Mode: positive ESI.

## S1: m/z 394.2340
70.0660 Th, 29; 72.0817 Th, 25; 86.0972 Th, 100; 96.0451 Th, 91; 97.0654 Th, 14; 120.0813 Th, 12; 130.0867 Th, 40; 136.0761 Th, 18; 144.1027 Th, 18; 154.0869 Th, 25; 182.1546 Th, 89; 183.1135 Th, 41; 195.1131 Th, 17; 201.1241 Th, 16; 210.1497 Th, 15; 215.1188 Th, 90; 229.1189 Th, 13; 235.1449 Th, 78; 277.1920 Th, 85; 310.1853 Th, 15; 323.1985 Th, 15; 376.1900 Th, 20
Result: Small ions: 154.0869 C8H12NO2+, 144.1027 C7H14NO2+, 136.0761 C8H10NO+, 130.0867 C6H12NO2+, 120.0813 C8H10N+, 97.0654 C6H9O+, 96.0451 C5H6NO+, 86.0972 C5H12N+, 72.0817 C4H10N+, 70.0660 C4H8N+. Often a marker: 136.0761 (tyrosine immonium), 86.0972 (leucine or isoleucine immonium), 70.0660 (proline immonium); isomers are possible. Candidate ion formulas, none certain: C20H32N3O5+ (93% of fragment height). Elutes at 7.9 min.

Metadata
Source given for the study: cereal vinegar sediment (food)
Instrument: Q Exactive HF-X
Material: cereal vinegar sediment
Method: positive mode, HSS T3, Q Exactive HF-X
Extract: 80% methanol
Data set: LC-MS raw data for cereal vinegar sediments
